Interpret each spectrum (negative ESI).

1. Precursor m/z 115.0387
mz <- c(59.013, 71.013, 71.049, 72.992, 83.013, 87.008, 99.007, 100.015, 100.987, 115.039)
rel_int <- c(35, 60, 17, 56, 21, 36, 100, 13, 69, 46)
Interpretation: Best ion formula, uncertain: C5H7O3-. The spectrum may be mixed. Eluted at 0.5 min. Collision energy 40.
Annotated peaks: m/z 59.013 C2H3O2- loss of C3H4O; m/z 71.013 C3H3O2- loss of C2H4O; m/z 71.049 C4H7O- loss of CO2; m/z 72.992 C2HO3- loss of C3H6; m/z 83.013 C4H3O2- loss of CH4O; m/z 87.008 C3H3O3- loss of C2H4; m/z 99.007 C4H3O3- loss of CH4; m/z 115.039 precursor

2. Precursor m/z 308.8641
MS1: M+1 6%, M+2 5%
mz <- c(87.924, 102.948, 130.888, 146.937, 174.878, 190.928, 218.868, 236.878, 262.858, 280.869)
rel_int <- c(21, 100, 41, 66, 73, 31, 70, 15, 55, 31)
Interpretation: Reads as inorganic or metal-containing ion. Eluted at 0.6 min. Collision energy 40.

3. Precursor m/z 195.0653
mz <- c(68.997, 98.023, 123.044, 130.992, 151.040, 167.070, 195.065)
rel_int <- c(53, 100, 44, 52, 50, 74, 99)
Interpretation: Best ion formula, uncertain: C10H11O4-. A better scan would help confirm this. The spectrum may be mixed. Eluted at 0.4 min. Collision energy 40.
Annotated peaks: m/z 68.997 C3HO2-; m/z 123.044 C7H7O2- loss of C3H4O2; m/z 151.040 C8H7O3- loss of C2H4O; m/z 167.070 C9H11O3- loss of CO; m/z 195.065 precursor

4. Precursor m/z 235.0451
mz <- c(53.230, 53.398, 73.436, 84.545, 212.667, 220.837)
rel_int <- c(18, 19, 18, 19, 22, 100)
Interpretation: Best ion formula, uncertain: C8H11O8-. Another ion of the same compound would help confirm this. Much of the strong signal is not assigned to this ion. The spectrum may be mixed. Eluted at 0.5 min. Collision energy 40.

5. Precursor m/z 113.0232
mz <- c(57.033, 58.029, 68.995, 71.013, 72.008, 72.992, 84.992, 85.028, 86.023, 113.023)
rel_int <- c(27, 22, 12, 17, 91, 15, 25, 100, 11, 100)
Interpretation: Best ion formula, uncertain: C5H5O3-. May be an in-source fragment. The spectrum may be mixed. Eluted at 0.5 min. Collision energy 40.
Annotated peaks: m/z 57.033 C3H5O- loss of C2O2; m/z 71.013 C3H3O2- loss of C2H2O; m/z 72.992 C2HO3- loss of C3H4; m/z 84.992 C3HO3- loss of C2H4; m/z 85.028 C4H5O2- loss of CO; m/z 113.023 precursor

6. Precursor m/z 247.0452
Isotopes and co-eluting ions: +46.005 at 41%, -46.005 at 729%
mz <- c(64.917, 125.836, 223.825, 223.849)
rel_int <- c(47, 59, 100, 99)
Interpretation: Reads as inorganic or metal-containing ion. Eluted at 0.5 min. Collision energy 40.

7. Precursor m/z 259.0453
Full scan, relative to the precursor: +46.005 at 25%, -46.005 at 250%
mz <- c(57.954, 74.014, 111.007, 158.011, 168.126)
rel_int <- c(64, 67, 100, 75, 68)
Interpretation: Best ion formula, uncertain: C10H11O8-. Another ion of the same compound would help confirm this. Much of the strong signal is not assigned to this ion. Eluted at 0.5 min. Collision energy 40.

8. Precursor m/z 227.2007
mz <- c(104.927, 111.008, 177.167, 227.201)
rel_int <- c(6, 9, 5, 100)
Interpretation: Best ion formula, uncertain: C14H27O2-. A better scan would help confirm this. The spectrum may be mixed. Eluted at 0.5 min. Collision energy 40.

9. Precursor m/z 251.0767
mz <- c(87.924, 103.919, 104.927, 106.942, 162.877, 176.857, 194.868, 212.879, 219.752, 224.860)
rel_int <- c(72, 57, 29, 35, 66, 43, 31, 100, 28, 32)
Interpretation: Reads as inorganic or metal-containing ion. The spectrum may be mixed. Eluted at 0.6 min. Collision energy 40.

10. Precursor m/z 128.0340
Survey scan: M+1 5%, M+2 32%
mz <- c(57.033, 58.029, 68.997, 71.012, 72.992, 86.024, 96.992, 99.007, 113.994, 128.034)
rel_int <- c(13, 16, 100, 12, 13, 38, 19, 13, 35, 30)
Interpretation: Best ion formula, uncertain: C5H6NO3-. Eluted at 0.5 min. Collision energy 40.
Annotated peaks: m/z 57.033 C3H5O- loss of C2HNO2; m/z 58.029 C2H4NO- loss of C3H2O2; m/z 68.997 C3HO2- loss of C2H5NO; m/z 71.012 C3H3O2- loss of C2H3NO; m/z 72.992 C2HO3- loss of C3H5N; m/z 86.024 C3H4NO2- loss of C2H2O; m/z 96.992 C4HO3- loss of CH5N; m/z 99.007 C4H3O3- loss of CH3N; m/z 128.034 precursor

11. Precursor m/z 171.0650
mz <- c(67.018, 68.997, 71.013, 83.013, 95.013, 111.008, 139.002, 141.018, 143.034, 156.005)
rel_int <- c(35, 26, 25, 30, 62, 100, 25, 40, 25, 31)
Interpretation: Best ion formula, uncertain: C8H11O4-. The spectrum may be mixed. Eluted at 0.4 min. Collision energy 40.
Annotated peaks: m/z 67.018 C4H3O-; m/z 68.997 C3HO2-; m/z 71.013 C3H3O2-; m/z 83.013 C4H3O2- loss of C4H8O2; m/z 95.013 C5H3O2- loss of C3H8O2; m/z 111.008 C5H3O3- loss of C3H8O; m/z 141.018 C6H5O4- loss of C2H6; m/z 143.034 C6H7O4- loss of C2H4

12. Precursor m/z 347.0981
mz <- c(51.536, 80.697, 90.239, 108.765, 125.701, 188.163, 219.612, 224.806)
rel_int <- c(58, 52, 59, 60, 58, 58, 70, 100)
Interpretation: Best ion formula, uncertain: C14H19O10-. A better scan would help confirm this. Much of the strong signal is not assigned to this ion. The spectrum may be mixed. Eluted at 0.5 min. Collision energy 40.

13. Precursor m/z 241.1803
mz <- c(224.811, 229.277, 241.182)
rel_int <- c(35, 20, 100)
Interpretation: Best ion formula, uncertain: C14H25O3-. A better scan would help confirm this. The spectrum may be mixed. Eluted at 0.4 min. Collision energy 40.

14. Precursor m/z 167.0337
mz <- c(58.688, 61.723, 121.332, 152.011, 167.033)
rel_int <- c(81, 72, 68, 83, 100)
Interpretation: Best ion formula, uncertain: C8H7O4-. A better scan would help confirm this. Much of the strong signal is not assigned to this ion. The spectrum may be mixed. Eluted at 0.5 min. Collision energy 40.

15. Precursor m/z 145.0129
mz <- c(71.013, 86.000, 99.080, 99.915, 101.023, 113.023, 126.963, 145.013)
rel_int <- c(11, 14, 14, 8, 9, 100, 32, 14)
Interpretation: Best ion formula, uncertain: C5H5O5-. The spectrum may be mixed. Eluted at 0.5 min. Collision energy 40.

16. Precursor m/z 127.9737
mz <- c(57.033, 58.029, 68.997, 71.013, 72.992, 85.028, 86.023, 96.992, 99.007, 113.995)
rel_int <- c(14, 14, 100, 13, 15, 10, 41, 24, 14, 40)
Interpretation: No formula scored well. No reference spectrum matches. The spectrum may be mixed. Eluted at 0.4 min. Collision energy 40.

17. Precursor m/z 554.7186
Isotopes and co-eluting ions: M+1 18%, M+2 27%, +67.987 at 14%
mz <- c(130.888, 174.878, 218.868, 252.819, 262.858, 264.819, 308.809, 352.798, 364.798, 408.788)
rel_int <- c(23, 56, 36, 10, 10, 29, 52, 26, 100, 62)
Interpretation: Reads as inorganic or metal-containing ion. Eluted at 0.6 min. Collision energy 40.

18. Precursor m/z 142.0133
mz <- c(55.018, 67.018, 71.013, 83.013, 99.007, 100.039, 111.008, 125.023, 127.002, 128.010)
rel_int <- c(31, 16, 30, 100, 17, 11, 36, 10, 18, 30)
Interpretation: Candidate ion formulas, none certain: C5H4NO4- (score 0.82, explains 76%). Top candidate: [M-H]- of C5H5NO4. Assuming C5H4NO4-: peaks explained: 99.007 C4H3O3-, 83.013 C4H3O2-, 71.013 C3H3O2-, 67.018 C4H3O-, 55.018 C3H3O-. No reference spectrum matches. The spectrum may be mixed. Eluted at 0.4 min. Collision energy 40.

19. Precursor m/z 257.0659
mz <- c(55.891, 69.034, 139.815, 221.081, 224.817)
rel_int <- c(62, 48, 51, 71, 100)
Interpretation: Best ion formula, uncertain: C11H13O7-. Another ion of the same compound would help confirm this. The spectrum may be mixed. Eluted at 0.5 min. Collision energy 40.

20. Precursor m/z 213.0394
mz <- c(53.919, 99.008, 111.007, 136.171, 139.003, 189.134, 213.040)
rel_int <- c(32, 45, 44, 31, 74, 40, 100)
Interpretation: Best ion formula, uncertain: C9H9O6-. A better scan would help confirm this. The spectrum may be mixed. Eluted at 0.5 min. Collision energy 40.
Annotated peaks: m/z 99.008 C4H3O3-; m/z 111.007 C5H3O3-; m/z 213.040 precursor

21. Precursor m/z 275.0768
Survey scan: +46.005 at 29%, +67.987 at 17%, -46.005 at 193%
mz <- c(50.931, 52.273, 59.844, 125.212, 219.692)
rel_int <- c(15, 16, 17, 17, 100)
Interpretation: The ion is C11H15O8-. A better scan would help confirm this. Much of the strong signal is not assigned to this ion. Eluted at 0.5 min. Collision energy 40.

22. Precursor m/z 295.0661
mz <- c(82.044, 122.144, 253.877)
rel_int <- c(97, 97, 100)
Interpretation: Best ion formula, uncertain: C10H15O10-. Another ion of the same compound would help confirm this. Much of the strong signal is not assigned to this ion. The spectrum may be mixed. Eluted at 0.5 min. Collision energy 40.

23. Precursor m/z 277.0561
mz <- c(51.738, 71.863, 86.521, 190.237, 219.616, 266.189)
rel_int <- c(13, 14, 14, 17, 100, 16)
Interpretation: Best ion formula, uncertain: C10H13O9-. Another ion of the same compound would help confirm this. Much of the strong signal is not assigned to this ion. The spectrum may be mixed. Eluted at 0.5 min. Collision energy 40.

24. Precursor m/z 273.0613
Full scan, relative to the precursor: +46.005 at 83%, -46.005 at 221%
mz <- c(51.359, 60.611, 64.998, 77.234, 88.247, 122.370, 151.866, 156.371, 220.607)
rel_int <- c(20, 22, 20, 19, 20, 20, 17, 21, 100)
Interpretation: Best ion formula, uncertain: C11H13O8-. Another ion of the same compound would help confirm this. Much of the strong signal is not assigned to this ion. Eluted at 0.5 min. Collision energy 40.

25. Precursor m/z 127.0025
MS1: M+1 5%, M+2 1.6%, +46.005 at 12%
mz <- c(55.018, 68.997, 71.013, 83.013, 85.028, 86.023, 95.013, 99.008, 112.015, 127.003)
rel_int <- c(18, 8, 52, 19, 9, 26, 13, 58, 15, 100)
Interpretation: C5H3O4-; most likely C5H4O4 as [M-H]-. No structure assigned. Eluted at 0.5 min. Collision energy 40.
Annotated peaks: m/z 55.018 C3H3O- loss of C2O3; m/z 68.997 C3HO2- loss of C2H2O2; m/z 71.013 C3H3O2- loss of C2O2; m/z 83.013 C4H3O2- loss of CO2; m/z 99.008 C4H3O3- loss of CO; m/z 127.003 precursor

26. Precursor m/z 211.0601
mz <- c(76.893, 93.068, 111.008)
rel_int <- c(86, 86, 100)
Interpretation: Best ion formula, uncertain: C10H11O5-. A better scan would help confirm this. The spectrum may be mixed. Eluted at 0.5 min. Collision energy 40.

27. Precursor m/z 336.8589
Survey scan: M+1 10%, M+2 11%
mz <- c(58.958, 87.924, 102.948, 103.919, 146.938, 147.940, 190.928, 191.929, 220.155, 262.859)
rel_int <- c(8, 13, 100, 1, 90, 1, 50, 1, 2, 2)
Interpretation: Reads as inorganic or metal-containing ion. Eluted at 0.6 min. Collision energy 40.

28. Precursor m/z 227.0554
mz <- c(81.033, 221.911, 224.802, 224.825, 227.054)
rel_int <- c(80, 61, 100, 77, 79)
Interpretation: Best ion formula, uncertain: C10H11O6-. A better scan would help confirm this. The spectrum may be mixed. Eluted at 0.5 min. Collision energy 40.

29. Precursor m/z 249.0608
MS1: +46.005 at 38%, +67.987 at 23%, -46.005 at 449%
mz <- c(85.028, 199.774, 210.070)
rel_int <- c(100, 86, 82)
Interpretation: Best ion formula, uncertain: C9H13O8-. A better scan would help confirm this. Eluted at 0.5 min. Collision energy 40.

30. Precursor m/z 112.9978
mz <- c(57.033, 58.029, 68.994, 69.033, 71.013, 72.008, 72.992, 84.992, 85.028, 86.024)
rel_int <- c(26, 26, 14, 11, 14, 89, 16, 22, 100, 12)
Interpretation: Best ion formula, uncertain: C3HN2O3-. A better scan would help confirm this. Much of the strong signal is not assigned to this ion. The spectrum may be mixed. Eluted at 0.4 min. Collision energy 40.

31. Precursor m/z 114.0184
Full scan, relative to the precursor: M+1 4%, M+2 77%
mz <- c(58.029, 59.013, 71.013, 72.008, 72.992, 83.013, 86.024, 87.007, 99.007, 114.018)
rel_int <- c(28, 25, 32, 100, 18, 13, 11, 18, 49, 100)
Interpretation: Losses from the precursor: HCN to 87.007, CO to 86.024, C2H2O to 72.008, HNCO to 71.013. Candidate ion formulas, none certain: C4H4NO3- (score 0.84, explains 83%). Top candidate: [M-H]- of C4H5NO3. Assuming C4H4NO3-: peaks explained: 87.007 C3H3O3-, 86.024 C3H4NO2-, 72.992 C2HO3-, 72.008 C2H2NO2-, 71.013 C3H3O2-, 59.013 C2H3O2-, 58.029 C2H4NO-. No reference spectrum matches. Eluted at 0.5 min. Collision energy 40.

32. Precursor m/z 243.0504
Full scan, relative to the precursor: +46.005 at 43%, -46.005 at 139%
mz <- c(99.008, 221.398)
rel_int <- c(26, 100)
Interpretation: The ion is C10H11O7-. A better scan would help confirm this. Much of the strong signal is not assigned to this ion. Eluted at 0.5 min. Collision energy 40.

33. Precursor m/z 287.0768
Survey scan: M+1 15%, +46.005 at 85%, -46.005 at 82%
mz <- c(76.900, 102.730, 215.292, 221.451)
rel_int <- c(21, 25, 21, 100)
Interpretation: Best ion formula, uncertain: C10H16NaO8-. Another ion of the same compound would help confirm this. Much of the strong signal is not assigned to this ion. Eluted at 0.4 min. Collision energy 40.

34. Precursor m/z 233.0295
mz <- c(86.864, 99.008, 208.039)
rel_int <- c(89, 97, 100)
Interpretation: Best ion formula, uncertain: C8H9O8-. Another ion of the same compound would help confirm this. The spectrum may be mixed. Eluted at 0.4 min. Collision energy 40.

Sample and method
Organism or sample type: Edwardsiella tarda
MS platform: Agilent 6470A
Preparation in this study: Cells grown in M9 with or without Arg for 5 h, quenched in cold methanol, extracted with methanol, dried, redissolved in 80% methanol; Vanquish UHPLC with C18 column, Orbitrap MS, Compound Discoverer.
Material: Bacterial cells
Medium: M9 minimal medium
Strain: ATCC 15947
Time: 5 h
Treatment: exogenous L-arginine
Study: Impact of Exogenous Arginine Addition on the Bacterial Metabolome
